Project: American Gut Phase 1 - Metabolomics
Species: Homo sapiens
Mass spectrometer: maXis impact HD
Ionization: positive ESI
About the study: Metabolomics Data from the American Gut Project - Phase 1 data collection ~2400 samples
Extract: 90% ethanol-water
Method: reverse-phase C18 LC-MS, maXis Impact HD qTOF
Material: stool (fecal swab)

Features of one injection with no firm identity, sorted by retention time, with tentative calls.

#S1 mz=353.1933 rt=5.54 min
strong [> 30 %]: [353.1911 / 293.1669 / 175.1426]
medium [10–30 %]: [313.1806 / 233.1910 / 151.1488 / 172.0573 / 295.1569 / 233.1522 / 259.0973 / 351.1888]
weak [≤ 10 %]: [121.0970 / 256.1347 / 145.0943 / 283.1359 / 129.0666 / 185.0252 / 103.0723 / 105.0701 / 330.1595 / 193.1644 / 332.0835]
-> Composition C17H30NaO6+; not identified further. This scan alone may not settle the call.

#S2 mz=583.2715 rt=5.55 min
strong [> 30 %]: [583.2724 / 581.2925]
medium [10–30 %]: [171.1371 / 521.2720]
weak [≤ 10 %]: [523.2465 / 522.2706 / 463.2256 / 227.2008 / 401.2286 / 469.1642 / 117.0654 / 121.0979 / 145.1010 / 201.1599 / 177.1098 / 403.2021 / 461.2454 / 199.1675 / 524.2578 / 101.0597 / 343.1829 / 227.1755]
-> Tentative composition C27H44NaO12+. This scan alone may not settle the call.

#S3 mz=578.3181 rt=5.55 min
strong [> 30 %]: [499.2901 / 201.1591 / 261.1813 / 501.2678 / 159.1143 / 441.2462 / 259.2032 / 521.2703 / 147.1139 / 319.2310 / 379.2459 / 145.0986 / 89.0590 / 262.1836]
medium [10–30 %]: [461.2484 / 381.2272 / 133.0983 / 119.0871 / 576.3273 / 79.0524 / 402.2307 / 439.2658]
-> Tentative composition C27H48NO12+. This scan alone may not settle the call.

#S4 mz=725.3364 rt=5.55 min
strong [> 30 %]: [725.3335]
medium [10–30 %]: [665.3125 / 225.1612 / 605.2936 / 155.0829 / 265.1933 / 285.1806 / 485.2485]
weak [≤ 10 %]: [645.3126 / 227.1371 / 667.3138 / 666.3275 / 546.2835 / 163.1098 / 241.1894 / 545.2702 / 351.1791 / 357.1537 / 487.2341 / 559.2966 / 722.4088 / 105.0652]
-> Tentative composition C34H54NaO15+. This scan alone may not settle the call.
Peak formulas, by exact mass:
- m/z 725.3335 C34H54NaO15+ precursor
- m/z 666.3275 C34H50O13+•
- m/z 665.3125 C32H50NaO13+ (C2H4O2 lost)
- m/z 645.3126 C31H49O14+ (C3H5NaO lost)
- m/z 559.2966 C24H47O14+
- m/z 545.2702 C28H42NaO9+
- m/z 485.2485 C26H38NaO7+
- m/z 357.1537 C17H25O8+
- m/z 285.1806 C17H26NaO2+
- m/z 163.1098 C9H16NaO+

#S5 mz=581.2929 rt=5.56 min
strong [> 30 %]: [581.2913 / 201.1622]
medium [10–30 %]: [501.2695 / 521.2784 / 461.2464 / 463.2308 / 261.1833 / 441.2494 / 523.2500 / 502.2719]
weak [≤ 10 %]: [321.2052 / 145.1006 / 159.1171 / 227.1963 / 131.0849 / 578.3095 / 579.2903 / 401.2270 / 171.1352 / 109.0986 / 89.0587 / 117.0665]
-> Tentative composition C28H46NaO11+. This scan alone may not settle the call.
Peak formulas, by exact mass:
- m/z 581.2913 C28H46NaO11+ precursor
- m/z 501.2695 C25H41O10+ (C3H5NaO lost)
- m/z 441.2494 C23H37O8+
- m/z 401.2270 C22H34NaO5+
- m/z 321.2052 C19H29O4+
- m/z 159.1171 C12H15+
- m/z 145.1006 C11H13+
- m/z 131.0849 C10H11+
- m/z 89.0587 C4H9O2+

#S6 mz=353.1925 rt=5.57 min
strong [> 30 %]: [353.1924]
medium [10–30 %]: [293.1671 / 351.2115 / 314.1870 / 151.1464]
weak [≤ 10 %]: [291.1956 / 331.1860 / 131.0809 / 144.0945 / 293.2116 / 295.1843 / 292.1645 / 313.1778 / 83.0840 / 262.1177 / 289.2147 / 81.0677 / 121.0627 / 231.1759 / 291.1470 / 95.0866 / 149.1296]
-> Composition C17H30NaO6+; not identified further. This scan alone may not settle the call.

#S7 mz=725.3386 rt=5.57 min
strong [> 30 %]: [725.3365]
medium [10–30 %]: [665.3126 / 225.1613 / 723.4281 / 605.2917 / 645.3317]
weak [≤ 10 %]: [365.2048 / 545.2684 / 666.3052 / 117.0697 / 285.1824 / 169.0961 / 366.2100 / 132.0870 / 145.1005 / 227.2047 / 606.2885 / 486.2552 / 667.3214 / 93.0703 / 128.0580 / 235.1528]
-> Tentative composition C34H54NaO15+. This scan alone may not settle the call.
Peak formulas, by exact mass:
- m/z 725.3365 C34H54NaO15+ precursor
- m/z 665.3126 C32H50NaO13+ (C2H4O2 lost)
- m/z 606.2885 C28H46O14+•
- m/z 545.2684 C28H42NaO9+
- m/z 486.2552 C26H39NaO7+•
- m/z 285.1824 C17H26NaO2+
- m/z 235.1528 C11H23O5+
- m/z 145.1005 C11H13+
- m/z 117.0697 C9H9+
- m/z 93.0703 C7H9+

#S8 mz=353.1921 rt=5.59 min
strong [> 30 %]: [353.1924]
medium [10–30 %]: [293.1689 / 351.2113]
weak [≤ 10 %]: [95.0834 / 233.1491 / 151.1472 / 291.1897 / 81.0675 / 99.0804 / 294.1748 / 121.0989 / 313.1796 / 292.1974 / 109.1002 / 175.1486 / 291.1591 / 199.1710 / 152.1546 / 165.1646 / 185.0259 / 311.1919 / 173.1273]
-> Tentative composition C17H30NaO6+. This scan alone may not settle the call.
